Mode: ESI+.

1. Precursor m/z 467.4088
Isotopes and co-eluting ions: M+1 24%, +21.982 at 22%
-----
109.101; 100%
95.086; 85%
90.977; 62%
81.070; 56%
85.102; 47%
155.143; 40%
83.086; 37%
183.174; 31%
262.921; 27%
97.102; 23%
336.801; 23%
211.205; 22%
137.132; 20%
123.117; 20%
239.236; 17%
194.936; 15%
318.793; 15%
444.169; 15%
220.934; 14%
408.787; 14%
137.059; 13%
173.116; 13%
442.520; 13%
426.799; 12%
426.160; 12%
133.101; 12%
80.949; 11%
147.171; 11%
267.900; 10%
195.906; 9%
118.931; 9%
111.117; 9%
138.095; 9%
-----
Fragments with one fitting formula: 137.132 C10H17+, 133.101 C10H13+, 123.117 C9H15+, 111.117 C8H15+, 109.101 C8H13+, 97.102 C7H13+, 95.086 C7H11+, 85.102 C6H13+, 83.086 C6H11+, 81.070 C6H9+. No formula scored well. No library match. Retention 4.3 min. CE 25.

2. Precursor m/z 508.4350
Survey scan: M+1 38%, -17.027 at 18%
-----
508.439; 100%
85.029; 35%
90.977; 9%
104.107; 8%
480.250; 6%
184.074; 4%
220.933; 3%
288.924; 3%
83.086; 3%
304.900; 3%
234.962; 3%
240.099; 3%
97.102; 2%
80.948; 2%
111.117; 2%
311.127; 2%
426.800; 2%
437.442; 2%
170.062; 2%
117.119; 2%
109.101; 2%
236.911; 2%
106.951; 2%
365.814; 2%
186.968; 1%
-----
Ranked ion formulas (unconfirmed): C31H58NO4+ (score 0.58, explains 33%). Under C31H58NO4+: fragments: 111.117 C8H15+, 109.101 C8H13+, 104.107 C5H14NO+, 97.102 C7H13+, 85.029 C4H5O2+, 83.086 C6H11+. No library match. Retention 4.3 min. CE 25.

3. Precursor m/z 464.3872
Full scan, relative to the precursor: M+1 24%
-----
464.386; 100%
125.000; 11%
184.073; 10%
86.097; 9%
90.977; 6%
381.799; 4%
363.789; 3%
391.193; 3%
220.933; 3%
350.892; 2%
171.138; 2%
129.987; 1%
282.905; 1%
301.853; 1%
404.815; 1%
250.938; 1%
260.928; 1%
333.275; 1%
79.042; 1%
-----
Fragments with one fitting formula: 171.138 C10H19O2+, 86.097 C5H12N+. No formula scored well. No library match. Retention 4.2 min. CE 25.

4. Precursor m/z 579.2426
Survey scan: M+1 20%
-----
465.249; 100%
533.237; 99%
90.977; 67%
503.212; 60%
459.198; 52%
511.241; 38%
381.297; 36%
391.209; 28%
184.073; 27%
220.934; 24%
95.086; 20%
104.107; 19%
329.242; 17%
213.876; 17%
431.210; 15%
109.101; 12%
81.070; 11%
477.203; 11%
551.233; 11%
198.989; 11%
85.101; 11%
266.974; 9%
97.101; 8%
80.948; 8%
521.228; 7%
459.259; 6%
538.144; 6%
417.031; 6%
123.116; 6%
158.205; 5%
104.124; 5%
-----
Ion formula probably C22H39N6O10S+. The call may need more than this one scan. Estimated probability 0.62. Retention 4.5 min. CE 25.
Peak formulas, by exact mass: 81.070 C6H9+ | 85.101 C6H13+ | 95.086 C7H11+ | 97.101 C7H13+ | 104.107 C5H14NO+ | 109.101 C8H13+ | 123.116 C9H15+ | 381.297 C19H37N6O2+ | 391.209 C18H27N6O4+ | 465.249 C18H37N6O6S+ | 521.228 C21H37N4O9S+ loss of CH2N2O

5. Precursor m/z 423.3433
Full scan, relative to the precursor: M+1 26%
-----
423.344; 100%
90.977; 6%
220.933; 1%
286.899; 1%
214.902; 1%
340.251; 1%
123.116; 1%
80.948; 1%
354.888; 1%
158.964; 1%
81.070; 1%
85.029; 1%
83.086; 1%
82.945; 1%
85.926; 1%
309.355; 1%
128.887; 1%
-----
Fragments with one fitting formula: 85.029 C4H5O2+, 83.086 C6H11+, 81.070 C6H9+. No formula scored well. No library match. Retention 4.2 min. CE 25.

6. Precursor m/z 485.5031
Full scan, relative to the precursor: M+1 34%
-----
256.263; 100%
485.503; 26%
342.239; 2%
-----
Ion formula probably C30H65N2O2+. Estimated probability 0.62. Retention 4.6 min. CE 25.
Candidates for C30H64N2O2 [M+H]+, with the chance of each: CCCCCCCCCCCCN(CCO)CCN(CCO)CCCCCCCCCCCC (in silico): 0.14 | not listed: 0.86
Peak formulas, by exact mass: 256.263 C16H34NO+ | 485.503 C30H65N2O2+ (precursor)

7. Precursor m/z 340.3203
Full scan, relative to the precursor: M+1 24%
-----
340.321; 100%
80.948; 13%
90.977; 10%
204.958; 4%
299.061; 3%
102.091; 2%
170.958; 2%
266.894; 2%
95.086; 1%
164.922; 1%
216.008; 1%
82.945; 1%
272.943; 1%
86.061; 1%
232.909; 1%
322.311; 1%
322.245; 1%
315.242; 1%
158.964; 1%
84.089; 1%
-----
Fragments with one fitting formula: 102.091 C5H12NO+, 95.086 C7H11+, 86.061 C4H8NO+. No formula scored well. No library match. Retention 4.4 min. CE 25.

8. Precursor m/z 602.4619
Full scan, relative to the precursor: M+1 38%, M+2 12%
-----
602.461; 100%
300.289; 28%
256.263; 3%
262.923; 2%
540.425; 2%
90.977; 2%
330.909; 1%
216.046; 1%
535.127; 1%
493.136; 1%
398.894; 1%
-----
Ranked ion formulas (unconfirmed): C33H64NO8+ (score 0.68, explains 50%). Under C33H64NO8+: assigned ions: 540.425 C31H58NO6+, 300.289 C18H38NO2+, 256.263 C16H34NO+. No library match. Retention 4.4 min. CE 25.

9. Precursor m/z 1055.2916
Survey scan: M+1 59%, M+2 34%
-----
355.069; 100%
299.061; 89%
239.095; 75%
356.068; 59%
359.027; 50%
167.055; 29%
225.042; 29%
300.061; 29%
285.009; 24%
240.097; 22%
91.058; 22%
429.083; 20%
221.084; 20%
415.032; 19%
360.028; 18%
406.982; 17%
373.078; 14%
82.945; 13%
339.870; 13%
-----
Likely siloxane background ion. Estimated probability 0.95. Retention 4.5 min. CE 25.

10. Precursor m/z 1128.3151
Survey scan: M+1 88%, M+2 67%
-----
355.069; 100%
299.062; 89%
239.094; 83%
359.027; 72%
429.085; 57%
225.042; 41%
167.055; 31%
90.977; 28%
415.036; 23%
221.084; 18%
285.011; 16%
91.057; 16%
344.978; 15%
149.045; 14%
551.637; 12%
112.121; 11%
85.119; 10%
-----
Likely siloxane background ion. Estimated probability 0.95. Retention 4.4 min. CE 25.

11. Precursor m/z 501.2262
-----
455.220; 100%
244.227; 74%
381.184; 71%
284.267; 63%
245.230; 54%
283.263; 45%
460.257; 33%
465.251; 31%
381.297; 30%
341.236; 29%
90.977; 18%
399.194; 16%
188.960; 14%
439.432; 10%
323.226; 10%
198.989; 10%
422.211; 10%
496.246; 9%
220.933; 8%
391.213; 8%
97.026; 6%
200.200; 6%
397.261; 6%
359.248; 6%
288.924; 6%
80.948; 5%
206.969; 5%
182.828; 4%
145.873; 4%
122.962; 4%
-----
Losses from the precursor: HCl to 465.251. Ranked ion formulas (unconfirmed): C23H37N2O8S+ (score 0.16, explains 58%). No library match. The spectrum may be mixed. Retention 4.5 min. CE 25.

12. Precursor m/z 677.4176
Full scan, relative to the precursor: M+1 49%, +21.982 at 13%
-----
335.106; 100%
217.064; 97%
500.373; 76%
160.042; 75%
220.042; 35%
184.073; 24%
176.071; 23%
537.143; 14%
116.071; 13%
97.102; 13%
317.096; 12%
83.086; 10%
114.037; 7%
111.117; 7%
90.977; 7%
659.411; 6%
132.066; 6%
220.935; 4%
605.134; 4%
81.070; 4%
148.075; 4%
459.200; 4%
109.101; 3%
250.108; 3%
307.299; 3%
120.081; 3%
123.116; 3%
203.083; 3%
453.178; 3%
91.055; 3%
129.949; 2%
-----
Fragments with one fitting formula: 132.066 C5H10NO3+, 116.071 C5H10NO2+, 111.117 C8H15+, 97.102 C7H13+, 83.086 C6H11+. Ranked ion formulas (unconfirmed): C37H61N2O7S+ (score 0.08, explains 88%). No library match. Retention 4.5 min. CE 25.

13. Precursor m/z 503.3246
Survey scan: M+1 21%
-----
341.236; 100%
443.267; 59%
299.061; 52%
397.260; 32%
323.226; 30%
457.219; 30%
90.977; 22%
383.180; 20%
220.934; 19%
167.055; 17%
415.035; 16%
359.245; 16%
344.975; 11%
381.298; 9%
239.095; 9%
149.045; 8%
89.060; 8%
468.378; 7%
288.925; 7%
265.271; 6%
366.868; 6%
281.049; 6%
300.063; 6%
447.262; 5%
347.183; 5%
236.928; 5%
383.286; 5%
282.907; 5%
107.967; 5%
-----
Fragments with one fitting formula: 149.045 C5H9O5+, 89.060 C4H9O2+. No formula scored well. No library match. Retention 4.5 min. CE 25.

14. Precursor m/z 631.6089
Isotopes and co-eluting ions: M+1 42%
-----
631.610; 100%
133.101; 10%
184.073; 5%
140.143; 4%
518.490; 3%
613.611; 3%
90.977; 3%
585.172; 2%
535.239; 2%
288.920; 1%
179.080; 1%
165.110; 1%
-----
Fragments with one fitting formula: 140.143 C9H18N+, 133.101 C10H13+. No formula scored well. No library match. Retention 4.2 min. CE 25.

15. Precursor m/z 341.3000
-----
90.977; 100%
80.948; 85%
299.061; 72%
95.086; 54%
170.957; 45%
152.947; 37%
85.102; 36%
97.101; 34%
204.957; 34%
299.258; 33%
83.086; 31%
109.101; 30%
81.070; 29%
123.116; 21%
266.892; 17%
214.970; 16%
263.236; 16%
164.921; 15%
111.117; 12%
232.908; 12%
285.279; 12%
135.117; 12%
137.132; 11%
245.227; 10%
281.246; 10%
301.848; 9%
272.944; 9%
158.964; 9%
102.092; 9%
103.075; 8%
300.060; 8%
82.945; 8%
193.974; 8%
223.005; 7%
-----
Fragments with one fitting formula: 135.117 C10H15+, 111.117 C8H15+, 109.101 C8H13+, 103.075 C5H11O2+, 102.092 C5H12NO+, 97.101 C7H13+, 95.086 C7H11+, 85.102 C6H13+, 83.086 C6H11+, 81.070 C6H9+. No formula scored well. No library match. Retention 4.5 min. CE 25.

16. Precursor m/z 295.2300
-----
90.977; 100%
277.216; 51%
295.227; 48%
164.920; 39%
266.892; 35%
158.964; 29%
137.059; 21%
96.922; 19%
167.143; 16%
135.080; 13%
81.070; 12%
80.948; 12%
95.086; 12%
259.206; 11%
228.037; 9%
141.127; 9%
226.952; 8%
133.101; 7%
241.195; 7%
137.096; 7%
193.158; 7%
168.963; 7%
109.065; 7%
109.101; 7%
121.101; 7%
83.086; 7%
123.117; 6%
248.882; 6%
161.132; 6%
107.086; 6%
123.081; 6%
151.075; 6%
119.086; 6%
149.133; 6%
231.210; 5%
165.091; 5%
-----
Fragments with one fitting formula: 95.086 C7H11+, 83.086 C6H11+, 81.070 C6H9+. No formula scored well. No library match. Retention 4.5 min. CE 25.

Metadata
Species: Homo sapiens
Mass spectrometer: ABI Sciex 6600 TripleTOF
Study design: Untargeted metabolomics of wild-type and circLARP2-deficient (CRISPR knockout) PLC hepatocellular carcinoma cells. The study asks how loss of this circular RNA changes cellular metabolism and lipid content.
Genotype: circLARP2 knockout
Strain: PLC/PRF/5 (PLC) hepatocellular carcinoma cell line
Material: Cultured cells
Run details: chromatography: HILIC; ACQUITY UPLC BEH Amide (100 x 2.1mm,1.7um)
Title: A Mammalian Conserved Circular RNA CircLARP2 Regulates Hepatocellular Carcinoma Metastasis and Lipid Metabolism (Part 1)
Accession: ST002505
